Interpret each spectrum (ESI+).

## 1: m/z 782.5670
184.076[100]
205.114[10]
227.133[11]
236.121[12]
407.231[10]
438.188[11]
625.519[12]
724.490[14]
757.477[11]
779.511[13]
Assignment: Probably PC 36:4, C44H80NO8P, as [M+H]+. Retention 8.2 min.
Peak assignments: 724.490 = C40H71NO8P+ (loss of C4H10); 184.076 = C12H10NO+

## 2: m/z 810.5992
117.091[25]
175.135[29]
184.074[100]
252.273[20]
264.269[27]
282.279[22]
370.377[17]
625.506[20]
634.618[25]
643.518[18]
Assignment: Probably PC 38:4, C46H84NO8P, as [M+H]+. Retention 10.2 min.
Peak assignments: 282.279 = C18H36NO+; 264.269 = C18H34N+; 117.091 = C6H13O2+

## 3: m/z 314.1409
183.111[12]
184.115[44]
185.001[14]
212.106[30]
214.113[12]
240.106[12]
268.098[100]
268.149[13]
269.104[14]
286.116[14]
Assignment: [M+H]+ of C18H19NO4; best candidate, uncertain: Coumarin 314, CCOC(=O)c1cc2cc3c4c(c2oc1=O)CCCN4CCC3. Much of the strong signal is not assigned to this ion. Retention 6.2 min.

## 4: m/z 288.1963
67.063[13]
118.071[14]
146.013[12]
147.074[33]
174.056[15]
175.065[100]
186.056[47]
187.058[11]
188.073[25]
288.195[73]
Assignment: The ion is C18H26NO2+. This scan alone may not settle the call. Much of the strong signal is not assigned to this ion. Retention 9.3 min.

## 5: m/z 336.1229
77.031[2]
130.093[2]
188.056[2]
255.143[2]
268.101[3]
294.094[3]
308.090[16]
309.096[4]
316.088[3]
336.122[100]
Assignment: The ion is C18H19NNaO4+. This scan alone may not settle the call. Retention 5.9 min.

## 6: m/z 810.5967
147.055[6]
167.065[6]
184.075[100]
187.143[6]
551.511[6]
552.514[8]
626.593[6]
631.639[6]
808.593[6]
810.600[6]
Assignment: Probably PC 38:4, C46H84NO8P, as [M+H]+. Retention 8.5 min.
Peak assignments: 810.600 = C46H85NO8P+ (precursor); 631.639 = C43H83O2+; 552.514 = C38H66NO+

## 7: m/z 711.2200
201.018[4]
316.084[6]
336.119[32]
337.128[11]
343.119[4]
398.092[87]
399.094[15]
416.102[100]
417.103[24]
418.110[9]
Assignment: Formula candidates: C26H39N4O19+ (91% of fragment height). Retention 5.9 min.

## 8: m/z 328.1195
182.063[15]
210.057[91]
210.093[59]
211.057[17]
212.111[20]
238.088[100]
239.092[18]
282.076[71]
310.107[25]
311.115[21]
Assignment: Likely formula C18H17NO5 ([M+H]+, ion C18H18NO5+). Retention 3.2 min.
Peak assignments: 310.107 = C18H16NO4+ (loss of H2O); 282.076 = C16H12NO4+ (loss of C2H6O); 238.088 = C15H12NO2+ (loss of C3H6O3); 210.093 = C14H12NO+; 210.057 = C13H8NO2+

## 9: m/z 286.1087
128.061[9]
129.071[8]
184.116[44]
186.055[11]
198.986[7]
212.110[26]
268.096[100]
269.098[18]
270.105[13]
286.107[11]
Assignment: Likely formula C16H15NO4 ([M+H]+, ion C16H16NO4+). This scan alone may not settle the call. Retention 5.5 min.
Ranked candidates for C16H15NO4 [M+H]+: Coumarin 343, O=C(O)c1cc2cc3c4c(c2oc1=O)CCCN4CCC3, p=0.45; O=C(O)c1c(O)c(-c2ccccc2)c(=O)n2c1CCCC2, p=0.03; none of these, p=0.52
Peak assignments: 286.107 = C16H16NO4+ (precursor); 268.096 = C16H14NO3+ (loss of H2O); 186.055 = C11H8NO2+

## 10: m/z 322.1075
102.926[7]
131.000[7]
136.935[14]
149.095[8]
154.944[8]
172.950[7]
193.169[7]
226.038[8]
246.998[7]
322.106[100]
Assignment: Ion formula probably C17H17NNaO4+. Another ion of the same compound would help confirm this. Retention 5.5 min.

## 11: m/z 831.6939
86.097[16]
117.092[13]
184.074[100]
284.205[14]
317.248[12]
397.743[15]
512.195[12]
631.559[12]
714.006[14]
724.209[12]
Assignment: Ion formula probably C47H96N2O7P+. Retention 7.0 min.
Peak assignments: 317.248 = C21H33O2+; 184.074 = C5H15NO4P+; 117.092 = C6H13O2+; 86.097 = C5H12N+

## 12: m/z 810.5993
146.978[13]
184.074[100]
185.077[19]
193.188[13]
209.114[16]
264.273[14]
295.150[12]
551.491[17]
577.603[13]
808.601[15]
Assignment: Probably PC 38:4, C46H84NO8P, as [M+H]+. Retention 7.6 min.
Peak assignments: 295.150 = C23H19+; 184.074 = C5H15NO4P+

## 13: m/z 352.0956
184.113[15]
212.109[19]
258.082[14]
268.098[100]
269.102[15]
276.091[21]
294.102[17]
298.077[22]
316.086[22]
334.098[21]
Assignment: [M+K]+ of C18H19NO4, probably Coumarin 314, CCOC(=O)c1cc2cc3c4c(c2oc1=O)CCCN4CCC3. Class: Coumarins and derivatives. Retention 5.9 min.
Ranked candidates for C18H19NO4 [M+K]+: Coumarin 314, CCOC(=O)c1cc2cc3c4c(c2oc1=O)CCCN4CCC3, p=0.84; none of these, p=0.16
Peak assignments: 268.098 = C16H14NO3+ (loss of C2H5KO); 212.109 = C14H14NO+; 184.113 = C13H14N+

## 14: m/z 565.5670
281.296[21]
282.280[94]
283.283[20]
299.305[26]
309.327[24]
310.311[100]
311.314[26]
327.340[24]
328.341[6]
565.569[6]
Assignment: [M+H]+ of C36H72N2O2; probably N-[2-(hexadecanoylamino)ethyl]octadecanamide, CCCCCCCCCCCCCCCCCC(=O)NCCNC(=O)CCCCCCCCCCCCCCC or a near isomer. Retention 10.3 min.
Ranked candidates for C36H72N2O2 [M+H]+: N-[2-(hexadecanoylamino)ethyl]octadecanamide, CCCCCCCCCCCCCCCCCC(=O)NCCNC(=O)CCCCCCCCCCCCCCC, p=0.72; none of these, p=0.28
Peak assignments: 565.569 = C36H73N2O2+ (precursor); 310.311 = C20H40NO+; 309.327 = C20H41N2+; 299.305 = C18H39N2O+; 282.280 = C18H36NO+; 281.296 = C18H37N2+

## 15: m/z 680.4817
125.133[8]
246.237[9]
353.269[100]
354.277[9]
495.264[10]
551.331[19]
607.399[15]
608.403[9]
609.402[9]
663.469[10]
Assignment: Ion formula probably C42H67NO4P+. This scan alone may not settle the call. Retention 8.4 min.

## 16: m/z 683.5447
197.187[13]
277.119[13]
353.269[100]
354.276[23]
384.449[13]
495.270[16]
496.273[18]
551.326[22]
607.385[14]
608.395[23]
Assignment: The ion is C38H76NaO8+. This scan alone may not settle the call. Much of the strong signal is not assigned to this ion. Retention 8.4 min.

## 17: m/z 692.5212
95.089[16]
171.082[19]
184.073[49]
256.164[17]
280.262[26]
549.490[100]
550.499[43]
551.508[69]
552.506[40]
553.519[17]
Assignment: Ion formula probably C37H75NO8P+. Class: Glycerophospholipids. Retention 9.1 min.
Peak assignments: 553.519 = C35H69O4+; 551.508 = C35H67O4+; 550.499 = C31H69NO4P+; 549.490 = C35H65O4+; 280.262 = C18H34NO+; 184.073 = C5H15NO4P+; 171.082 = C12H11O+

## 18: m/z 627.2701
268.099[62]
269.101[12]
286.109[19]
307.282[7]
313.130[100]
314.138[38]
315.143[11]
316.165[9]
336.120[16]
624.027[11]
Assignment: The ion is C36H39N2O8+. This scan alone may not settle the call. Retention 5.9 min.
Ranked candidates for C18H19NO4 [2M+H]+: Coumarin 314, CCOC(=O)c1cc2cc3c4c(c2oc1=O)CCCN4CCC3, p=0.30; CCOC(=O)c1c(C)n(CCO)c2c1cc(O)c1ccccc12, p=0.14; none of these, p=0.56
Peak assignments: 314.138 = C18H20NO4+; 313.130 = C15H21O7+; 286.109 = C16H16NO4+; 268.099 = C16H14NO3+

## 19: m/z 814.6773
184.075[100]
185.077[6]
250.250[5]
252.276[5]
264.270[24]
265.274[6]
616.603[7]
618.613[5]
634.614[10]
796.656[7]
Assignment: Losses from the precursor: C6H12O6 to 634.614. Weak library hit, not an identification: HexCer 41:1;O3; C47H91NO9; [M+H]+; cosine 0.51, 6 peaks. Retention 10.0 min.

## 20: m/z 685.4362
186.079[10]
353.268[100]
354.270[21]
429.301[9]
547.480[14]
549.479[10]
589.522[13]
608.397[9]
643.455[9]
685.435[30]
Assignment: Ion formula probably C42H63NaO4P+. Another ion of the same compound would help confirm this. Retention 8.4 min.

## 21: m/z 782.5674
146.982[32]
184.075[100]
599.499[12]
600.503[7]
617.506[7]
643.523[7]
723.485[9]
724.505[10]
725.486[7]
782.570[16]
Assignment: Ion formula probably C44H81NO8P+. Class: Glycerophospholipids. Retention 9.6 min.
Peak assignments: 782.570 = C44H81NO8P+ (precursor); 643.523 = C41H72O3P+; 617.506 = C39H70O3P+

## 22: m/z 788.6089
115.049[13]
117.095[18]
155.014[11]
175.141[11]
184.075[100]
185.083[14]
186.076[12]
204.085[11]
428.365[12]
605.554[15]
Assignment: Ion formula probably C44H85NO8P+. The selected precursor is its M+2 isotope peak. Retention 7.2 min.

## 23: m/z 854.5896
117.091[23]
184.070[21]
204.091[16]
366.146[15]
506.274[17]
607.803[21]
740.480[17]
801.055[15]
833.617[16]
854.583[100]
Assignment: Ion formula probably C45H86NNaO10P+. Another ion of the same compound would help confirm this. Retention 6.7 min.

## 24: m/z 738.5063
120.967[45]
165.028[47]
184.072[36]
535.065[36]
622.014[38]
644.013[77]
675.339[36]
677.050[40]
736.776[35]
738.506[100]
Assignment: Ion formula probably C41H73NO8P+. This scan alone may not settle the call. Retention 6.2 min.

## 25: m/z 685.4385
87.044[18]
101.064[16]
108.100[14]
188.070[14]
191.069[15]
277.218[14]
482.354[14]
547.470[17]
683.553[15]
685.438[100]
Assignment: The ion is C42H63NaO4P+. Another ion of the same compound would help confirm this. Retention 9.5 min.

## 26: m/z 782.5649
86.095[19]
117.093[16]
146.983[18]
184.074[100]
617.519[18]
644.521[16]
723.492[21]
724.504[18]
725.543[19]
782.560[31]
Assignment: A weak lead: PC 36:4, C44H80NO8P, [M+H]+. This scan alone may not settle the call. Retention 10.1 min.
Peak assignments: 782.560 = C44H81NO8P+ (precursor); 725.543 = C42H78O7P+ (loss of C2H3NO); 723.492 = C41H72O8P+ (loss of C3H9N); 86.095 = C5H12N+

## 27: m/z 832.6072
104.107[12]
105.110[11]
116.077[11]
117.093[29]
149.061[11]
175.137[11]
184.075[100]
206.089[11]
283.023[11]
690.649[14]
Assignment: A weak lead: PS 39:1, C45H86NO10P, [M+H]+. Retention 6.7 min.
Peak assignments: 184.075 = C12H10NO+; 149.061 = C9H9O2+; 104.107 = C5H14NO+

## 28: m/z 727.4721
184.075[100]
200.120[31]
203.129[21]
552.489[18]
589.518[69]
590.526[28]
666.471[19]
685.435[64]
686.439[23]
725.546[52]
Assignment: Not annotated. Retention 10.0 min.

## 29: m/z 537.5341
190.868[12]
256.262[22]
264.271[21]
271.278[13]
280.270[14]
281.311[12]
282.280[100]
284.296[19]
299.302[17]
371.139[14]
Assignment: Ion formula probably C34H69N2O2+. Retention 10.1 min.
Ranked candidates for C34H68N2O2 [M+H]+: N-[2-(hexadecanoylamino)ethyl]hexadecanamide, CCCCCCCCCCCCCCCC(=O)NCCNC(=O)CCCCCCCCCCCCCCC, p=0.38; none of these, p=0.62
Peak assignments: 284.296 = C18H38NO+; 282.280 = C18H36NO+; 264.271 = C18H34N+; 256.262 = C16H34NO+

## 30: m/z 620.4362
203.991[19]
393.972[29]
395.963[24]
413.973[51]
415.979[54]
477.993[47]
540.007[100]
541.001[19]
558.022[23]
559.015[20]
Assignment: Ion formula probably C32H62NO10+. This scan alone may not settle the call. Much of the strong signal is not assigned to this ion. Retention 7.0 min.

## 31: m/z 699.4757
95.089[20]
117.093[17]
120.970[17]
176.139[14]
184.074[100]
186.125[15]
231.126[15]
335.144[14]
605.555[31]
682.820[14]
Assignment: Ion formula probably C37H68N2O8P+. Retention 9.1 min.
Peak assignments: 184.074 = C5H15NO4P+

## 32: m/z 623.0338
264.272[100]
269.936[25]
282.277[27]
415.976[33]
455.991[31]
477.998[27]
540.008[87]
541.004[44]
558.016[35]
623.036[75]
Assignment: Not annotated. Retention 9.1 min.

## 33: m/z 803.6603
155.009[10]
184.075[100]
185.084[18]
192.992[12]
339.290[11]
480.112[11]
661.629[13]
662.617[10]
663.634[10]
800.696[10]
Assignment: Ion formula probably C45H92N2O7P+. This scan alone may not settle the call. Retention 7.6 min.
Peak assignments: 662.617 = C39H85NO4P+; 184.075 = C12H10NO+

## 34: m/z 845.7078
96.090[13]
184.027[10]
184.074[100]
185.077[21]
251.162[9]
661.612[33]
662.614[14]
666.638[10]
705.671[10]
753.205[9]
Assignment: A weak lead: PC O-40:2, C48H94NO7P, [M+NH4]+. Retention 8.8 min.
Peak assignments: 666.638 = C42H84NO4+

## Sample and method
MS platform: maXis
Study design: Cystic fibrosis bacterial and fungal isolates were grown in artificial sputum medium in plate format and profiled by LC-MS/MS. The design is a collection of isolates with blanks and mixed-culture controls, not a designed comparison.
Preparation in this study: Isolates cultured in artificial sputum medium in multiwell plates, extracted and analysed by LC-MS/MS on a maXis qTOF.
Run type: pooled QC
Project: CF Strains ASM Media
Keywords: Cystic Fibrosis, isolates, pathogen
Repository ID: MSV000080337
